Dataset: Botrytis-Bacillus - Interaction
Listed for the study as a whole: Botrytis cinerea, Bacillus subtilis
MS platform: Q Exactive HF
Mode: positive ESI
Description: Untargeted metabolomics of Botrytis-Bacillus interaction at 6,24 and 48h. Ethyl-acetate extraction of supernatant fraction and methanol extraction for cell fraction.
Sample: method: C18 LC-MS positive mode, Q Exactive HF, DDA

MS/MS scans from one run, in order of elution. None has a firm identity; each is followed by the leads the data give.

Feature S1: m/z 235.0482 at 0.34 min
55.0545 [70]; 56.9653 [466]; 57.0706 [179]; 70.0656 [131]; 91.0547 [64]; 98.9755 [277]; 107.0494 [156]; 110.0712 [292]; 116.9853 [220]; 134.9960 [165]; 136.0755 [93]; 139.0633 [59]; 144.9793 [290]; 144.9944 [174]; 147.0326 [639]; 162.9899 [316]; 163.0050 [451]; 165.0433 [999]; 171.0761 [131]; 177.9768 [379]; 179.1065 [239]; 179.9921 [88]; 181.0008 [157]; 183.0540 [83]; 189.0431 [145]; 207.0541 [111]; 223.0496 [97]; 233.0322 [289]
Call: Mass differences fit CO to 207.0541, CH2O2 to 189.0431. By mass alone: 110.0712 C5H8N3+, 70.0656 C4H8N+, 55.0545 C4H7+. Formula: undetermined. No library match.

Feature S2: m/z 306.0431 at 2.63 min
109.9496 [56]; 178.8605 [58]; 211.0621 [128]; 239.1891 [70]; 242.0269 [999] C13H8NO2S+ (CH2O2 + H2O lost); 243.0343 [194]; 244.0431 [369] C13H10NO2S+ (CH2O3 lost); 246.0757 [226] C13H12NO4+ (COS lost); 288.0318 [128]
Call: Likely formula C14H11NO5S ([M+H]+, ion C14H12NO5S+).

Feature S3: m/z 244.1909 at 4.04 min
67.0549 [416] C5H7+; 81.0707 [69] C6H9+; 83.0862 [82] C6H11+; 90.0554 [999] C3H8NO2+; 93.0699 [45] C7H9+; 95.0862 [43] C7H11+; 103.0538 [44] C8H7+; 109.1015 [501] C8H13+; 163.1479 [59] C12H19+ (CH7NO3 lost); 170.0966 [60]; 173.1170 [146] C9H17O3+ (C4H9N lost); 180.1752 [58] C12H22N+ (CH2O2 + H2O lost); 198.0923 [77]; 198.1487 [47] C11H20NO2+ (C2H6O lost); 216.1016 [125]; 226.1798 [147] C13H24NO2+ (H2O lost)
Call: A weak lead: FA 10:0 amide of alanine, C13H25NO3, [M+H]+.

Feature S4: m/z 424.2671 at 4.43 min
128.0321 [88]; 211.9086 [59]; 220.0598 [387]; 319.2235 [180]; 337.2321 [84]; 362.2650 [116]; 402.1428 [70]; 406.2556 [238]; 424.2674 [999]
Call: Likely formula C21H39NO6 ([M+Na]+, ion C21H39NNaO6+).

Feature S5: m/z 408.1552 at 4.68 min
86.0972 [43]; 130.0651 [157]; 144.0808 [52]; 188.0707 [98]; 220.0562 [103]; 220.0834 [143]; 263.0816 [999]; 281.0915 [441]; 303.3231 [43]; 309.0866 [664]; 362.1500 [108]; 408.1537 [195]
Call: Likely formula C22H21N3O5 ([M+H]+, ion C22H22N3O5+).

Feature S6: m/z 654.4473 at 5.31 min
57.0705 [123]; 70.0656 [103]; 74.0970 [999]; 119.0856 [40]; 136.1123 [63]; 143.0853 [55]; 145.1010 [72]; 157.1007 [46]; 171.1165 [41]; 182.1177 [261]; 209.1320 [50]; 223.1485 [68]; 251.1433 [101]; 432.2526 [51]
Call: By mass alone: 145.1010 C11H13+, 143.0853 C11H11+, 136.1123 C9H14N+, 74.0970 C4H12N+, 70.0656 C4H8N+. Formula: undetermined. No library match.

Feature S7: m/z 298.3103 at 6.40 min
57.0705 [57] C4H9+; 102.0914 [89] C5H12NO+; 298.3109 [999] C19H40NO+ (precursor)
Call: Likely formula C19H39NO ([M+H]+, ion C19H40NO+). This scan alone may not settle the call.
